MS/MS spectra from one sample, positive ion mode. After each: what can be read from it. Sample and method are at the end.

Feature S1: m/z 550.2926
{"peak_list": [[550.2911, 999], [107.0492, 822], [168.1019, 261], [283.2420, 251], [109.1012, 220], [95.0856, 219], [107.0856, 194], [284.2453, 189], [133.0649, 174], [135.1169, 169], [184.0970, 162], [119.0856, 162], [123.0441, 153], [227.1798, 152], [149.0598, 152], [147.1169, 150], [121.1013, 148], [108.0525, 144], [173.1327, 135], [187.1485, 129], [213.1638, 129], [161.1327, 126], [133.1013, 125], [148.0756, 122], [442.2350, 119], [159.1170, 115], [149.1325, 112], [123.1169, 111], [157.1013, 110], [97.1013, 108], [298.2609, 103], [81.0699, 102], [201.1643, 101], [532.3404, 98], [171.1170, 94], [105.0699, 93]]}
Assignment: Tentative composition C34H41NNaO4+. This ion alone may not settle the call. Confidence 0.86. Elutes at 481 s.
Assigned peaks: 550.2911 precursor; 442.2350 C27H33NNaO3+; 283.2420 C21H31+; 227.1798 C17H23+; 213.1638 C16H21+; 201.1643 C15H21+; 187.1485 C14H19+; 184.0970 C9H14NO3+; 173.1327 C13H17+; 171.1170 C13H15+; 168.1019 C9H14NO2+; 161.1327 C12H17+; 159.1170 C12H15+; 157.1013 C12H13+; 149.1325 C11H17+; 149.0598 C9H9O2+; 148.0756 C9H10NO+; 133.0649 C9H9O+; 123.1169 C9H15+; 123.0441 C7H7O2+; 119.0856 C9H11+; 109.1012 C8H13+; 107.0856 C8H11+; 107.0492 C7H7O+; 105.0699 C8H9+; 97.1013 C7H13+; 95.0856 C7H11+; 81.0699 C6H9+

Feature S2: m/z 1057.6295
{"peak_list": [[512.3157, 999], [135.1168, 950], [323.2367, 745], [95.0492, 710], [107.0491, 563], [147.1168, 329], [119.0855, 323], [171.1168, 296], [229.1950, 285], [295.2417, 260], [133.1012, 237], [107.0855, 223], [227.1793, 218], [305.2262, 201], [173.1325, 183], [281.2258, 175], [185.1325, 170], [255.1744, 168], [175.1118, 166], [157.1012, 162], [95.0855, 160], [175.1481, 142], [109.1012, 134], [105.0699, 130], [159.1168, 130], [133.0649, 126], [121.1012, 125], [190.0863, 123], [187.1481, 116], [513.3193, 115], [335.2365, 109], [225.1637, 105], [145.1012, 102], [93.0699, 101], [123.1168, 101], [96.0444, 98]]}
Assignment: Small ions: 173.1325 C13H17+, 171.1168 C13H15+, 159.1168 C12H15+, 157.1012 C12H13+, 145.1012 C11H13+, 123.1168 C9H15+, 119.0855 C9H11+, 109.1012 C8H13+, 107.0855 C8H11+, 107.0491 C7H7O+, 105.0699 C8H9+, 96.0444 C5H6NO+, 95.0855 C7H11+, 95.0492 C6H7O+, 93.0699 C7H9+. Elutes at 482 s.

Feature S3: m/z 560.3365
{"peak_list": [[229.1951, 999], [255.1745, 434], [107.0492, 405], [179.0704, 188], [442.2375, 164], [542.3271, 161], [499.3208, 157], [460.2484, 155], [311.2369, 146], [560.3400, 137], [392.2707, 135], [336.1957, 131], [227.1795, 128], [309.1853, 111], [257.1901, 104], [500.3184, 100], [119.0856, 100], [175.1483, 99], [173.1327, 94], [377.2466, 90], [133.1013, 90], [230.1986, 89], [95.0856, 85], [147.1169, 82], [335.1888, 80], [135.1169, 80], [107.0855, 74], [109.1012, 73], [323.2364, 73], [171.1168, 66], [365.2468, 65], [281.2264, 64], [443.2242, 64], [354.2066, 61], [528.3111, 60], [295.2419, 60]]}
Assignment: Tentative composition C35H46NO5+. A better scan would help confirm this. Confidence 0.75. Elutes at 483 s.
Assigned peaks: 560.3400 precursor; 542.3271 C35H44NO4+; 528.3111 C34H42NO4+; 499.3208 C34H43O3+; 460.2484 C29H34NO4+; 442.2375 C29H32NO3+; 392.2707 C27H36O2+•; 377.2466 C26H33O2+; 365.2468 C25H33O2+; 354.2066 C22H28NO3+; 336.1957 C22H26NO2+; 323.2364 C23H31O+; 311.2369 C22H31O+; 309.1853 C21H25O2+; 295.2419 C22H31+; 281.2264 C21H29+; 257.1901 C18H25O+; 255.1745 C18H23O+; 229.1951 C17H25+; 227.1795 C17H23+; 179.0704 C10H11O3+; 175.1483 C13H19+; 173.1327 C13H17+; 171.1168 C13H15+; 119.0856 C9H11+; 109.1012 C8H13+; 107.0855 C8H11+; 107.0492 C7H7O+; 95.0856 C7H11+

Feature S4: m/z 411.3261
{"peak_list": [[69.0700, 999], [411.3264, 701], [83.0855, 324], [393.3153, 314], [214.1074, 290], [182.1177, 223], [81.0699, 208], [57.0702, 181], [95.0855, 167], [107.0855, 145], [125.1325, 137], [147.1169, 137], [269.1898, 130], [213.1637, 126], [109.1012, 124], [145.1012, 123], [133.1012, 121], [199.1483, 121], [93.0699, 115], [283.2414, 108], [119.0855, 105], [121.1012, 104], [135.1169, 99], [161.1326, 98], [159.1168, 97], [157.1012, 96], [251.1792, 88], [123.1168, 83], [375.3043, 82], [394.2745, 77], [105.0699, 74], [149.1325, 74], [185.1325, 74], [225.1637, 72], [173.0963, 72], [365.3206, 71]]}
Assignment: Composition C28H43O2+; not identified further. A better scan would help confirm this. Confidence 0.96. Elutes at 483 s.
Assigned peaks: 411.3264 precursor; 393.3153 C28H41O+; 375.3043 C28H39+; 365.3206 C27H41+; 283.2414 C21H31+; 269.1898 C19H25O+; 251.1792 C19H23+; 225.1637 C17H21+; 213.1637 C16H21+; 199.1483 C15H19+; 185.1325 C14H17+; 173.0963 C12H13O+; 161.1326 C12H17+; 159.1168 C12H15+; 157.1012 C12H13+; 149.1325 C11H17+; 145.1012 C11H13+; 125.1325 C9H17+; 123.1168 C9H15+; 119.0855 C9H11+; 109.1012 C8H13+; 107.0855 C8H11+; 105.0699 C8H9+; 95.0855 C7H11+; 93.0699 C7H9+; 83.0855 C6H11+; 81.0699 C6H9+; 69.0700 C5H9+; 57.0702 C4H9+

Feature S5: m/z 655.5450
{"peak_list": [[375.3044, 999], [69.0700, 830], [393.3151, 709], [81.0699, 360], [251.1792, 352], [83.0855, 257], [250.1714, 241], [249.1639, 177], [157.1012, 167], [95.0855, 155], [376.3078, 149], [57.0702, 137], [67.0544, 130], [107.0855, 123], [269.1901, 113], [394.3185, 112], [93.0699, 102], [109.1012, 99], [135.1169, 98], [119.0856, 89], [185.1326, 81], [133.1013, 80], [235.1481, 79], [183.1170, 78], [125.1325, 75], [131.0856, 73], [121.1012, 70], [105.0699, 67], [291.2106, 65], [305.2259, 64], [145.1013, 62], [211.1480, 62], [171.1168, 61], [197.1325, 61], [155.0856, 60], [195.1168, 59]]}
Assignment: Ranked ion formulas (unconfirmed): C46H71O2+, score 0.78. Under C46H71O2+: fragment formulas: 393.3151 C28H41O+, 375.3044 C28H39+, 305.2259 C23H29+, 291.2106 C22H27+, 269.1901 C19H25O+, 251.1792 C19H23+, 249.1639 C19H21+, 235.1481 C18H19+, 211.1480 C16H19+, 197.1325 C15H17+, 195.1168 C15H15+, 185.1326 C14H17+, 183.1170 C14H15+, 171.1168 C13H15+, 157.1012 C12H13+, 155.0856 C12H11+, 145.1013 C11H13+, 131.0856 C10H11+, 125.1325 C9H17+, 119.0856 C9H11+, 109.1012 C8H13+, 107.0855 C8H11+, 105.0699 C8H9+, 95.0855 C7H11+, 93.0699 C7H9+, 83.0855 C6H11+, 81.0699 C6H9+, 69.0700 C5H9+, 67.0544 C5H7+, 57.0702 C4H9+. Elutes at 483 s.

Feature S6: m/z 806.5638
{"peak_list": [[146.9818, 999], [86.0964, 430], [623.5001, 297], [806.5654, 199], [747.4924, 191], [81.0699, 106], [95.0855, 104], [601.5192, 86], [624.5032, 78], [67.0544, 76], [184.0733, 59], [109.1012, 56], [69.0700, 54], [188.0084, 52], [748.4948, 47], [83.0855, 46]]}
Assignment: Ion C44H82NNaO8P+, likely [M+Na]+ of C44H82NO8P; structure open. Likely class: Glycerophospholipids. Confidence 0.84. Elutes at 483 s.
Assigned peaks: 806.5654 precursor; 747.4924 C41H73NaO8P+; 601.5192 C39H69O4+; 188.0084 C4H8NNaO4P+; 146.9818 C2H5NaO4P+; 109.1012 C8H13+; 95.0855 C7H11+; 86.0964 C5H12N+; 83.0855 C6H11+; 81.0699 C6H9+; 69.0700 C5H9+; 67.0544 C5H7+

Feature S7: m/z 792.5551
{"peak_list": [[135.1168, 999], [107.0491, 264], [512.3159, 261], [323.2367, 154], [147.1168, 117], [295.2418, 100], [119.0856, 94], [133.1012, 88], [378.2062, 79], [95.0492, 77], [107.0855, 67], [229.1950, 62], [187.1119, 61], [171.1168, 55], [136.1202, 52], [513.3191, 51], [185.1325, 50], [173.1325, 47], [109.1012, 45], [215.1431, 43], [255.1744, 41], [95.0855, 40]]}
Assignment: Small ions: 171.1168 C13H15+, 119.0856 C9H11+, 107.0855 C8H11+, 107.0491 C7H7O+, 95.0492 C6H7O+. Elutes at 484 s.

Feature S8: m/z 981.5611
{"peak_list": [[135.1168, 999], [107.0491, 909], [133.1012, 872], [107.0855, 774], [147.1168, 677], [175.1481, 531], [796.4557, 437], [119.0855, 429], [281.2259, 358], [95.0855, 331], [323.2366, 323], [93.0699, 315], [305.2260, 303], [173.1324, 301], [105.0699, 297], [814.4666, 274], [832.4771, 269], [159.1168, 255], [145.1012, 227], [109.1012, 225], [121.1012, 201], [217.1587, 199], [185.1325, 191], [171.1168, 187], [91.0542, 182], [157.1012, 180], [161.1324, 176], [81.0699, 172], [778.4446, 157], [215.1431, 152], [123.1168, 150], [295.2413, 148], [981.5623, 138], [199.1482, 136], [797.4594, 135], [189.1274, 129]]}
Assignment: Small ions: 173.1324 C13H17+, 171.1168 C13H15+, 161.1324 C12H17+, 159.1168 C12H15+, 157.1012 C12H13+, 145.1012 C11H13+, 123.1168 C9H15+, 119.0855 C9H11+, 109.1012 C8H13+, 107.0855 C8H11+, 107.0491 C7H7O+, 105.0699 C8H9+, 95.0855 C7H11+, 93.0699 C7H9+, 91.0542 C7H7+, 81.0699 C6H9+. Often a marker: 91.0542 (benzyl or tropylium); isomers are possible. Elutes at 484 s.

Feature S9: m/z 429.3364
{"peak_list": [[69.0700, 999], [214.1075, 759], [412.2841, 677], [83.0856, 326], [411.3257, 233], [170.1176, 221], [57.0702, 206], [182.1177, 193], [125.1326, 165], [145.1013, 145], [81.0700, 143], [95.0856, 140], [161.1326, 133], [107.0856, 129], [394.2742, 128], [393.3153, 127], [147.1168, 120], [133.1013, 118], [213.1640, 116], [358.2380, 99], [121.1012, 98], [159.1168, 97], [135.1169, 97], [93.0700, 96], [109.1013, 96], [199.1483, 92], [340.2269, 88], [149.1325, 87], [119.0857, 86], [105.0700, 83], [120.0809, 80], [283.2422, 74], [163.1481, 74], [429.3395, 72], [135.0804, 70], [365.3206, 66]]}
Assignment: Ion C28H45O3+, likely [M+H]+ of C28H44O3; structure open. Confidence 0.76. Elutes at 485 s.
Assigned peaks: 429.3395 precursor; 411.3257 C28H43O2+; 393.3153 C28H41O+; 365.3206 C27H41+; 283.2422 C21H31+; 213.1640 C16H21+; 199.1483 C15H19+; 163.1481 C12H19+; 161.1326 C12H17+; 159.1168 C12H15+; 149.1325 C11H17+; 145.1013 C11H13+; 135.0804 C9H11O+; 125.1326 C9H17+; 119.0857 C9H11+; 109.1013 C8H13+; 107.0856 C8H11+; 105.0700 C8H9+; 95.0856 C7H11+; 93.0700 C7H9+; 83.0856 C6H11+; 81.0700 C6H9+; 69.0700 C5H9+; 57.0702 C4H9+
Chance of each structure for C28H44O3 [M+H]+: Ergosterol peroxide, CC(C)C(C)C=CC(C)C1CCC2C1(C)CCC1C23C=CC2(CC(O)CCC12C)OO3, p=16%; 3beta,5alpha-dihydroxyergosta-7,22-dien-6-one, CC(C)C(C)C=CC(C)C1CCC2C3=CC(=O)C4(O)CC(O)CCC4(C)C3CCC21C, p=6%; none of these, p=78%

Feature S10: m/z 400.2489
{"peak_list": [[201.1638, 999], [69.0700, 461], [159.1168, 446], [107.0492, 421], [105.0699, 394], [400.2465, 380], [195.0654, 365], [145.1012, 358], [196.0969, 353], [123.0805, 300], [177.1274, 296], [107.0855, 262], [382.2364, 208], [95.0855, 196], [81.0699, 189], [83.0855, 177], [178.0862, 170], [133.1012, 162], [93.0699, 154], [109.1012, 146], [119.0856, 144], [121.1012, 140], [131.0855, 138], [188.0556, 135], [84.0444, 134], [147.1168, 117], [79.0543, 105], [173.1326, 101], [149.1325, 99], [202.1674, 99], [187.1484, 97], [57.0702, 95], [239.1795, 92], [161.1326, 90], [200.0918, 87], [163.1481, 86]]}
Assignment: Ion C24H34NO4+, likely [M+H]+ of C24H33NO4; structure open. Confidence 0.83. Elutes at 485 s.
Assigned peaks: 400.2465 precursor; 382.2364 C24H32NO3+; 239.1795 C18H23+; 201.1638 C15H21+; 200.0918 C9H14NO4+; 196.0969 C10H14NO3+; 195.0654 C10H11O4+; 187.1484 C14H19+; 178.0862 C10H12NO2+; 177.1274 C12H17O+; 173.1326 C13H17+; 163.1481 C12H19+; 161.1326 C12H17+; 159.1168 C12H15+; 149.1325 C11H17+; 145.1012 C11H13+; 131.0855 C10H11+; 123.0805 C8H11O+; 119.0856 C9H11+; 109.1012 C8H13+; 107.0855 C8H11+; 107.0492 C7H7O+; 105.0699 C8H9+; 95.0855 C7H11+; 93.0699 C7H9+; 84.0444 C4H6NO+; 83.0855 C6H11+; 81.0699 C6H9+; 79.0543 C6H7+; 69.0700 C5H9+; 57.0702 C4H9+
Chance of each structure for C24H33NO4 [M+H]+: Altersetin, CC=CC=CC1C=CC2CC(C)CCC2C1(C)C(O)=C1C(=O)NC(C(C)O)C1=O, p=30%; CC=CC=CC1C=CC2CC(C)CCC2C1(C)C(O)=C1C(=O)C(CO)N(C)C1=O, p=19%; none of these, p=51%

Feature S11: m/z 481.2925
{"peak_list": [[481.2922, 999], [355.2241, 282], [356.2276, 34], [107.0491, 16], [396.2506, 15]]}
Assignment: Ion C28H42NaO5+, likely [M+Na]+ of C28H42O5; structure open. Likely class: Prenol lipids. Confidence 0.84. Elutes at 486 s.
Assigned peaks: 481.2922 precursor; 355.2241 C21H32NaO3+; 107.0491 C7H7O+
Chance of each structure for C28H42O5 [M+Na]+: Chaxine B, CC(C)C(C)C=CC(C)C1CCC2C(=CC(=O)OC3(C)CCC(O)CC3=O)C(=O)CCC21C, p=30%; CC(C)C(C)C=CC(C)C1CCC2C(=CC(=O)OC3CCC(C)(O)C(=O)C3)C(=O)CCC21C, p=5%; none of these, p=65%

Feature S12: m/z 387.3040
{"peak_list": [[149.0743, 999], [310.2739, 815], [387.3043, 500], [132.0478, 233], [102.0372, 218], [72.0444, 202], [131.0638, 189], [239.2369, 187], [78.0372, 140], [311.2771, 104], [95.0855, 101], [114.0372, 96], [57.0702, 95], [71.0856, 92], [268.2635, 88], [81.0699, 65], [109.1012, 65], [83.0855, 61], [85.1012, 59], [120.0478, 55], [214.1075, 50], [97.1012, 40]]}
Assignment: Ion C21H43N2O2S+, likely [M+H]+ of C21H42N2O2S; structure open. Confidence 0.81. Elutes at 486 s.
Assigned peaks: 387.3043 precursor; 310.2739 C19H36NO2+; 268.2635 C17H34NO+; 239.2369 C16H31O+; 149.0743 C5H13N2OS+; 132.0478 C5H10NOS+; 131.0638 C5H11N2S+; 120.0478 C4H10NOS+; 114.0372 C5H8NS+; 109.1012 C8H13+; 102.0372 C4H8NS+; 97.1012 C7H13+; 95.0855 C7H11+; 85.1012 C6H13+; 83.0855 C6H11+; 81.0699 C6H9+; 78.0372 C2H8NS+; 72.0444 C3H6NO+; 71.0856 C5H11+; 57.0702 C4H9+
Chance of each structure for C21H42N2O2S [M+H]+: CCCCCCCCCCCCCCCC(=O)NCCC(=O)NCCS (in silico), p=14%; none of these, p=86%

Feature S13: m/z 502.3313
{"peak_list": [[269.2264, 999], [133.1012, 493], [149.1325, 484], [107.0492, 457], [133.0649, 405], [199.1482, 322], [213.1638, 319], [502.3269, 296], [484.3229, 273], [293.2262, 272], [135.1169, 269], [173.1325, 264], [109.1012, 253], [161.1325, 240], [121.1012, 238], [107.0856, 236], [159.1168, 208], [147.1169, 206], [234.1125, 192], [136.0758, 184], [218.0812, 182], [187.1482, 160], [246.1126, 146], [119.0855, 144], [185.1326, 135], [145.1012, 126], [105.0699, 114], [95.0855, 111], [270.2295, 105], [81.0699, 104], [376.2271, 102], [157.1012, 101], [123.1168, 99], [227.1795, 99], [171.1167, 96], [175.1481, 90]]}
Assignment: Ranked ion formulas (unconfirmed): C33H44NO3+, score 0.88; C25H48N3O5S+, score 0.09. Under C33H44NO3+: assigned ions: 376.2271 C25H30NO2+, 293.2262 C22H29+, 269.2264 C20H29+, 246.1126 C14H16NO3+, 234.1125 C13H16NO3+, 227.1795 C17H23+, 218.0812 C12H12NO3+, 213.1638 C16H21+, 199.1482 C15H19+, 187.1482 C14H19+, 185.1326 C14H17+, 175.1481 C13H19+, 173.1325 C13H17+, 171.1167 C13H15+, 161.1325 C12H17+, 159.1168 C12H15+, 157.1012 C12H13+, 149.1325 C11H17+, 145.1012 C11H13+, 136.0758 C8H10NO+, 133.0649 C9H9O+, 123.1168 C9H15+, 119.0855 C9H11+, 109.1012 C8H13+, 107.0856 C8H11+, 107.0492 C7H7O+, 105.0699 C8H9+, 95.0855 C7H11+, 81.0699 C6H9+. Elutes at 487 s.

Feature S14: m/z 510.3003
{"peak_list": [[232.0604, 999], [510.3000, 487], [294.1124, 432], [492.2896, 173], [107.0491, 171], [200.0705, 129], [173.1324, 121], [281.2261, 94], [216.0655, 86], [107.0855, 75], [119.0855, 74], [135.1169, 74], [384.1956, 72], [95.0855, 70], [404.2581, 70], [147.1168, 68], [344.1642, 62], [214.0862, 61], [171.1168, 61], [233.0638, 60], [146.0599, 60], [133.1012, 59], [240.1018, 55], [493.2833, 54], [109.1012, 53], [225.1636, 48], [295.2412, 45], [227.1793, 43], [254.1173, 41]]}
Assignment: Tentative composition C34H40NO3+. This ion alone may not settle the call. Confidence 0.54. Elutes at 488 s.
Assigned peaks: 510.3000 precursor; 492.2896 C34H38NO2+; 404.2581 C27H34NO2+; 384.1956 C26H26NO2+; 344.1642 C23H22NO2+; 295.2412 C22H31+; 294.1124 C18H16NO3+; 281.2261 C21H29+; 254.1173 C16H16NO2+; 240.1018 C15H14NO2+; 227.1793 C17H23+; 225.1636 C17H21+; 216.0655 C12H10NO3+; 214.0862 C13H12NO2+; 200.0705 C12H10NO2+; 173.1324 C13H17+; 171.1168 C13H15+; 146.0599 C9H8NO+; 119.0855 C9H11+; 109.1012 C8H13+; 107.0855 C8H11+; 107.0491 C7H7O+; 95.0855 C7H11+

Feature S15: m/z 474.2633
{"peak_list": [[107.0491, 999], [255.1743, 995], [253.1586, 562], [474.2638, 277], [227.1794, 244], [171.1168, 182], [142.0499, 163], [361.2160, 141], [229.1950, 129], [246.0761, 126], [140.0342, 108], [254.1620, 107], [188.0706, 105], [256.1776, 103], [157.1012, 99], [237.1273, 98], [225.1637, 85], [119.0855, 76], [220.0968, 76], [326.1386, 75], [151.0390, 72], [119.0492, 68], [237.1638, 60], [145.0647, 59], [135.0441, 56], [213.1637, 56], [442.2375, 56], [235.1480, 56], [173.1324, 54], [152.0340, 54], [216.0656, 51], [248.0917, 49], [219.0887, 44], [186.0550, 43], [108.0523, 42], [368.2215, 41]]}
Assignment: Ranked ion formulas (unconfirmed): C30H36NO4+, score 0.80; C22H40N3O6S+, score 0.19. Under C30H36NO4+: peaks explained: 442.2375 C29H32NO3+, 368.2215 C23H30NO3+, 361.2160 C25H29O2+, 326.1386 C19H20NO4+, 255.1743 C18H23O+, 253.1586 C18H21O+, 248.0917 C13H14NO4+, 246.0761 C13H12NO4+, 237.1638 C18H21+, 237.1273 C17H17O+, 235.1480 C18H19+, 229.1950 C17H25+, 227.1794 C17H23+, 225.1637 C17H21+, 220.0968 C12H14NO3+, 216.0656 C12H10NO3+, 213.1637 C16H21+, 188.0706 C11H10NO2+, 186.0550 C11H8NO2+, 173.1324 C13H17+, 171.1168 C13H15+, 157.1012 C12H13+, 152.0340 C7H6NO3+, 151.0390 C8H7O3+, 145.0647 C10H9O+, 142.0499 C6H8NO3+, 140.0342 C6H6NO3+, 135.0441 C8H7O2+, 119.0855 C9H11+, 119.0492 C8H7O+, 107.0491 C7H7O+. Elutes at 489 s.

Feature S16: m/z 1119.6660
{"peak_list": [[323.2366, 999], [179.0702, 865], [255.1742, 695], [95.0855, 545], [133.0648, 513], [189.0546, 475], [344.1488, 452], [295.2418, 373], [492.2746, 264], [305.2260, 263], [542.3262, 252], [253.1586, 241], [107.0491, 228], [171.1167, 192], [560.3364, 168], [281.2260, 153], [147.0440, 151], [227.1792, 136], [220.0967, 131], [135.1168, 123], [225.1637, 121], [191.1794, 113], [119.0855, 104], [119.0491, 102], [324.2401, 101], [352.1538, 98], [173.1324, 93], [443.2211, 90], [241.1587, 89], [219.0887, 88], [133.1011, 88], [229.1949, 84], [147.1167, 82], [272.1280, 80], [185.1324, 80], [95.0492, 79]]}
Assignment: Small ions: 173.1324 C13H17+, 171.1167 C13H15+, 119.0855 C9H11+, 107.0491 C7H7O+, 95.0855 C7H11+, 95.0492 C6H7O+. Elutes at 489 s.

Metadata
Organism: Alternaria
Instrument: Q Exactive
Sample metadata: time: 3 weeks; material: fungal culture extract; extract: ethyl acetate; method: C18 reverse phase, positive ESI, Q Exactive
Study: Chemical and Genetic Fungal Diversity
Keywords: LCMS, ALTERNARIA
